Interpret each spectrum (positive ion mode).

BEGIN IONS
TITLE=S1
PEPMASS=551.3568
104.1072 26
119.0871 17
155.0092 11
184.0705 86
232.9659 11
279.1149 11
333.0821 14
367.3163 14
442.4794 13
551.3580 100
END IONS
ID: Fragments with one fitting formula: 104.1072 C5H14NO+. Commonly read as 104.1072 (choline), though other structures fit. Retention time: 430 s.

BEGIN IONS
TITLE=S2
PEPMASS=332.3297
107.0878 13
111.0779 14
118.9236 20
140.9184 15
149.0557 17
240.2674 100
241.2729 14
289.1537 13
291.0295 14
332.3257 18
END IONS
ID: Tentatively Benzyl-dimethyl-tetradecylammonium, CCCCCCCCCCCCCC[N+](C)(C)Cc1ccccc1 or a related isomer (C23H42N, [M]+). Much of the strong signal is not assigned to this ion. Retention time: 429 s.

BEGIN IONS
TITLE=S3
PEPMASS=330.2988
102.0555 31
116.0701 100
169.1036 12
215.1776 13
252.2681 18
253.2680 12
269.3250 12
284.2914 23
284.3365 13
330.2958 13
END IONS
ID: Ion formula probably C19H40NO3+. Retention time: 396 s.

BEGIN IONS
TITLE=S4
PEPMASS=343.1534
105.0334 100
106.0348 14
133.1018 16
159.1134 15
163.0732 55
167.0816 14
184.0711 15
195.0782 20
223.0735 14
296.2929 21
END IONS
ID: Tentatively Di(propylene glycol) dibenzoate, CC(COCC(C)OC(=O)c1ccccc1)OC(=O)c1ccccc1 or a related isomer (C20H22O5, [M+H]+). Much of the strong signal is not assigned to this ion. Retention time: 399 s.

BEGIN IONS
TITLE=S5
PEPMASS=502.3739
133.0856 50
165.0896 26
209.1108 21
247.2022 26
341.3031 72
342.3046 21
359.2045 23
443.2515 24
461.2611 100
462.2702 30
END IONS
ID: Ion formula probably C27H52NO7+. This scan alone may not settle the call. Much of the strong signal is not assigned to this ion. Retention time: 426 s.

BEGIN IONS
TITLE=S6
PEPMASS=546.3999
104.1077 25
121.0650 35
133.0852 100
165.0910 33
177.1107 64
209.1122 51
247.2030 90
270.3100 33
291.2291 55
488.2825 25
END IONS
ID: Ion formula probably C29H56NO8+. This scan alone may not settle the call. (p = 0.66). Retention time: 427 s.
Annotated peaks: 121.0650 C8H9O+ | 165.0910 C10H13O2+ | 247.2030 C17H27O+ | 291.2291 C19H31O2+

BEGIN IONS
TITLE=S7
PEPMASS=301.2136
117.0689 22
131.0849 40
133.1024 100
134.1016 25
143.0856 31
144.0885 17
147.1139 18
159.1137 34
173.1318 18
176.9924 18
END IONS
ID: The ion is C20H29O2+. Much of the strong signal is not assigned to this ion. Retention time: 413 s.

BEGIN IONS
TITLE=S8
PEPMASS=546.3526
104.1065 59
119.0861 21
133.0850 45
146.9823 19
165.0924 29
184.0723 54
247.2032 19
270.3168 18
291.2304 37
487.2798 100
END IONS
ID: A weak lead: LPC 18:0, C26H54NO7P, [M+Na]+. This scan alone may not settle the call. (p = 0.55). Retention time: 420 s.
Annotated peaks: 104.1065 C5H14NO+ | 119.0861 C9H11+ | 146.9823 C2H5NaO4P+ | 487.2798 C23H45NaO7P+ loss of C3H9N

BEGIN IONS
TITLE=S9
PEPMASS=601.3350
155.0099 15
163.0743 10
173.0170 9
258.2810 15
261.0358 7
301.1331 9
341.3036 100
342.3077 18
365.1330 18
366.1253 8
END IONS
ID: A weak lead: LPI 18:0, C27H53O12P, [M+H]+. This scan alone may not settle the call. (p = 0.69). Retention time: 414 s.
Annotated peaks: 155.0099 C3H8O5P+ | 163.0743 C10H11O2+ | 261.0358 C6H14O9P+ | 341.3036 C21H41O3+

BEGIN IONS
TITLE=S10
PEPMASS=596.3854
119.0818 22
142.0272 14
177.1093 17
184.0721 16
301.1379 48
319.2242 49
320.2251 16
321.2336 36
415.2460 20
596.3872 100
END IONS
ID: Unknown. Retention time: 426 s.

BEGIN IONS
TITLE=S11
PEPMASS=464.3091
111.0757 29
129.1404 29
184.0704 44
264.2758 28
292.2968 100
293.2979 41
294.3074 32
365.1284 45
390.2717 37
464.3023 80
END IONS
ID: Ion formula probably C23H47NO6P+. This scan alone may not settle the call. Retention time: 402 s.

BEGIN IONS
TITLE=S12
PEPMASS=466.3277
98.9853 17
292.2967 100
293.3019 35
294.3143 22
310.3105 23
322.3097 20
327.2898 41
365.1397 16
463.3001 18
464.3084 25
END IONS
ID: A weak lead: LPE O-18:1, C23H48NO6P, [M+H]+. This scan alone may not settle the call. (p = 0.65). Retention time: 411 s.
Annotated peaks: 292.2967 C20H38N+ | 294.3143 C20H40N+ | 310.3105 C20H40NO+ | 322.3097 C21H40NO+ | 327.2898 C20H39O3+

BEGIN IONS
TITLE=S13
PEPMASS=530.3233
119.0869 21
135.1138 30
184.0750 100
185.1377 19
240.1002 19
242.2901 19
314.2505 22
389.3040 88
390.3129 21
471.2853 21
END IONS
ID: Ion formula probably C27H49NO7P+. This scan alone may not settle the call. Retention time: 403 s.

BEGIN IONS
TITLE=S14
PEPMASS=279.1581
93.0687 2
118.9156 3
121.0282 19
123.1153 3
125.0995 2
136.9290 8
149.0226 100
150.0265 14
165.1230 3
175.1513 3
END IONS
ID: Ion C16H23O4+, likely [M+H]+ of C16H22O4; structure open. (p = 0.87). Retention time: 422 s.
Candidates for C16H22O4 [M+H]+, with the chance of each: Butyl isobutyl phthalate, CCCCOC(=O)c1ccccc1C(=O)OCC(C)C: 0.07 | Octyl hydrogen phthalate, CCCCCCCCOC(=O)c1ccccc1C(=O)O: 0.05 | Dibutyl phthalate, CCCCOC(=O)c1ccccc1C(=O)OCCCC: 0.04 | something else: 0.84
Annotated peaks: 121.0282 C7H5O2+ | 149.0226 C8H5O3+

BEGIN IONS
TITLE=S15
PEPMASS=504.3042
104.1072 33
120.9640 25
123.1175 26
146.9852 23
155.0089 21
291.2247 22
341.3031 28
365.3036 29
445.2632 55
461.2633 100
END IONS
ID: Likely the lipid LPE 18:0 (C23H48NO7P, [M+Na]+). This scan alone may not settle the call. (p = 0.70). Retention time: 407 s.
Annotated peaks: 104.1072 C5H14NO+ | 123.1175 C9H15+ | 341.3031 C21H41O3+ | 461.2633 C21H43NaO7P+ loss of C2H5N

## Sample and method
Organism or sample type: Homo sapiens
Acquired on: maXis
Sample: dose: pH 6.5; material: cystic fibrosis sputum; clinical group: cystic fibrosis; treatment: culture in medium at set pH
Data set: WinCF pH Experiment Dec 2015
